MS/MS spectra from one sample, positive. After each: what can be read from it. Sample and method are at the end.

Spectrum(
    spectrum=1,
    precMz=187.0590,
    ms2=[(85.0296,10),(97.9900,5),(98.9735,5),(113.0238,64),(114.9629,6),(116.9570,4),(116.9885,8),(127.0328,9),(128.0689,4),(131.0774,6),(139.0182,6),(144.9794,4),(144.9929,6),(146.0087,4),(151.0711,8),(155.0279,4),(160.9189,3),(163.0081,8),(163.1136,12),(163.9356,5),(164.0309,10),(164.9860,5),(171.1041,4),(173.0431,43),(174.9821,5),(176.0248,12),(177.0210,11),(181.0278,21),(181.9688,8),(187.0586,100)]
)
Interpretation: C8H11O5+; most likely C8H10O5 as [M+H]+. No structure assigned. A better scan would help confirm this. Retention 2.3 min.
Peaks: 85.0296 = C4H5O2+ | 113.0238 = C5H5O3+ loss of C3H6O2 | 173.0431 = C7H9O5+ loss of CH2 | 187.0586 = precursor

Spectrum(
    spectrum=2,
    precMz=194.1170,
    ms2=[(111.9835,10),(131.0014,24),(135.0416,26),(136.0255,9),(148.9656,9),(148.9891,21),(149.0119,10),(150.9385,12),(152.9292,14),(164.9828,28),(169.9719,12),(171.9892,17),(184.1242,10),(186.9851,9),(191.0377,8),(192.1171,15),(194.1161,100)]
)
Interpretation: Ion formula probably C11H16NO2+. A better scan would help confirm this. Much of the strong signal is not assigned to this ion. Retention 2.3 min.

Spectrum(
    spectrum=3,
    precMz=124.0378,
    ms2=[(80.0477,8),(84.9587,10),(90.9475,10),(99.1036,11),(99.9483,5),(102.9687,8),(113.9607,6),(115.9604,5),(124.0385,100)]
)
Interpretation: Ion formula probably C6H6NO2+. A better scan would help confirm this. Retention 2.2 min.

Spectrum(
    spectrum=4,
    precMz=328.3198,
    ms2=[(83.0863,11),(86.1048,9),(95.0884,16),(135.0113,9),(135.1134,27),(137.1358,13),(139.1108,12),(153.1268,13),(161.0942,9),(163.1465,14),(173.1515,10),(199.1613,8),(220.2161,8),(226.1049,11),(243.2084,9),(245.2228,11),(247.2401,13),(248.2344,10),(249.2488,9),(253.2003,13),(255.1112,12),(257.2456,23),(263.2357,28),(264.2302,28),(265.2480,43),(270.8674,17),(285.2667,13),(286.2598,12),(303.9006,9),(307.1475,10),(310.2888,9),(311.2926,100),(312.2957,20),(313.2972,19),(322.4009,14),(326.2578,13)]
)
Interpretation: Ion formula probably C20H42NO2+. Much of the strong signal is not assigned to this ion. Retention 2.3 min.

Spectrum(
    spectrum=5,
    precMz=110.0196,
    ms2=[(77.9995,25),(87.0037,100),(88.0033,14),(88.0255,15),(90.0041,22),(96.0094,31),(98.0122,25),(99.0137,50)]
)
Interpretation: Probably not a sample metabolite as such: magnesium adduct ion, MgC2H7O2Na+. Retention 2.3 min.

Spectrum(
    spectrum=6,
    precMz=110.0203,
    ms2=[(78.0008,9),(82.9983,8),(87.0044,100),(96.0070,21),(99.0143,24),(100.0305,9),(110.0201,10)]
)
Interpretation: Probably not a sample metabolite as such: magnesium adduct ion, MgC2H7O2Na+. A better scan would help confirm this. Retention 2.2 min.

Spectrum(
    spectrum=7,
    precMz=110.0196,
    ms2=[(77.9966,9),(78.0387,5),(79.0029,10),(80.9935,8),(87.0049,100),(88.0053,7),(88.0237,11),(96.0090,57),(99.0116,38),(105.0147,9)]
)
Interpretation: Probably not a sample metabolite as such: magnesium adduct ion, MgC2H7O2Na+. Retention 2.2 min.

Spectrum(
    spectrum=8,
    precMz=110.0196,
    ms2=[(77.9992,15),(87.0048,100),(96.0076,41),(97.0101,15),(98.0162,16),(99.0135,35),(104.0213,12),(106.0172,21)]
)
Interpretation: Probably not a sample metabolite as such: magnesium adduct ion, MgC2H7O2Na+. Retention 2.4 min.

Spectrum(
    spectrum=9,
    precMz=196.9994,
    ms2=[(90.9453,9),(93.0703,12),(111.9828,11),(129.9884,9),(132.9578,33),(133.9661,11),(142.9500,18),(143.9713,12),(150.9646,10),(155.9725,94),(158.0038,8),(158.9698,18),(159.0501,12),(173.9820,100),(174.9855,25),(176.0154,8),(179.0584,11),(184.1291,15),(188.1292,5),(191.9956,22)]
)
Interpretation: Likely inorganic or metal-containing ion. Retention 2.5 min.

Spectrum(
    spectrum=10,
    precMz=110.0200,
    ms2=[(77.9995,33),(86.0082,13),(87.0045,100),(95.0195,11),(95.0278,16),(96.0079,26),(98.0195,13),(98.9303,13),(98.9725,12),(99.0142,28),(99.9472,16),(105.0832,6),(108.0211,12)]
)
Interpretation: Probably not a sample metabolite as such: magnesium adduct ion, MgC2H7O2Na+. A better scan would help confirm this. Retention 2.2 min.

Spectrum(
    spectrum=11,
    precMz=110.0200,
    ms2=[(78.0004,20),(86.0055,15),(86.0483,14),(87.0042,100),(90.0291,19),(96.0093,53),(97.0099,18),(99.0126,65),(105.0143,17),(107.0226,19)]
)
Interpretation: Probably not a sample metabolite as such: magnesium adduct ion, MgC2H7O2Na+. Retention 2.3 min.

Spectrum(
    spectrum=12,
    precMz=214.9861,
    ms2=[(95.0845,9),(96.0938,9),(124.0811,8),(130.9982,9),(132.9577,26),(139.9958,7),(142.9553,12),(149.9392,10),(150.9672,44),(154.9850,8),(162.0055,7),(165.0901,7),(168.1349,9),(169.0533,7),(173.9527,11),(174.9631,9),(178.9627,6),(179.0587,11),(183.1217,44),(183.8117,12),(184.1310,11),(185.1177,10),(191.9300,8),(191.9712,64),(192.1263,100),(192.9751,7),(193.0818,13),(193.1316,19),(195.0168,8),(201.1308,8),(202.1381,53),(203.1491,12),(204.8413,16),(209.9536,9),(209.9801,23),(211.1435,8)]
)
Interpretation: Likely inorganic or metal-containing ion. A better scan would help confirm this. Retention 2.4 min.

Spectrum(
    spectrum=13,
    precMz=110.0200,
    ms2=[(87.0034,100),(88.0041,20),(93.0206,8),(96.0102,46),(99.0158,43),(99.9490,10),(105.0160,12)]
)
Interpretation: Probably not a sample metabolite as such: magnesium adduct ion, MgC2H7O2Na+. A better scan would help confirm this. Retention 2.3 min.

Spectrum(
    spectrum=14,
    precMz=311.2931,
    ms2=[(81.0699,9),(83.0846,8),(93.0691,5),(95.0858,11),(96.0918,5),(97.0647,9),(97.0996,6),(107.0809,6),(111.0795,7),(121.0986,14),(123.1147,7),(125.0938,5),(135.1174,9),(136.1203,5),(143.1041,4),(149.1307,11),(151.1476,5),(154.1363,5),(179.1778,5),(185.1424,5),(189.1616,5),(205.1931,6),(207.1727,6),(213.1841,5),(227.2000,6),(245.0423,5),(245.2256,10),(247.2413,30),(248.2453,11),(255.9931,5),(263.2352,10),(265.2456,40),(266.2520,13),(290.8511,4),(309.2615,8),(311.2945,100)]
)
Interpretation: Ion formula probably C20H39O2+. Retention 2.5 min.

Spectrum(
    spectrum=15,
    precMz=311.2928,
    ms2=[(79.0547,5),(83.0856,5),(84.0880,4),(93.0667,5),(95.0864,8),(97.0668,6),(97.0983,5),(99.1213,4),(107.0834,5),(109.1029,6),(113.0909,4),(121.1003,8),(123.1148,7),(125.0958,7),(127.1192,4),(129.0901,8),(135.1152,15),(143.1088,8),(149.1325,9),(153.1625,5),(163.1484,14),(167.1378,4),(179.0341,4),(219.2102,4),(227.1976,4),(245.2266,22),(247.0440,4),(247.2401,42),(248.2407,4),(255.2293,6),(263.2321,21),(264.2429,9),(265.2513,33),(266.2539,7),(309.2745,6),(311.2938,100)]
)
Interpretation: Likely the lipid FA 18:1 ethyl ester (C20H38O2, [M+H]+). Retention 2.5 min.
Peaks: 79.0547 = C6H7+ | 83.0856 = C6H11+ | 95.0864 = C7H11+ | 121.1003 = C9H13+ | 125.0958 = C8H13O+ | 129.0901 = C7H13O2+ | 135.1152 = C10H15+ | 149.1325 = C11H17+ | 153.1625 = C11H21+ | 163.1484 = C12H19+ | 245.2266 = C18H29+ loss of C2H10O2 | 247.2401 = C18H31+ loss of C2H8O2 | 255.2293 = C16H31O2+ loss of C4H8 | 265.2513 = C18H33O+ loss of C2H6O | 311.2938 = precursor

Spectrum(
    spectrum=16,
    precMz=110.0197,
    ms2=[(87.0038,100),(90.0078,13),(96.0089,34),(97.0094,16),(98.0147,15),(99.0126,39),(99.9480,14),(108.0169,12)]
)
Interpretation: Probably not a sample metabolite as such: magnesium adduct ion, MgC2H7O2Na+. Retention 2.3 min.

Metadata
Instrument: maXis
Run type: blank
Study: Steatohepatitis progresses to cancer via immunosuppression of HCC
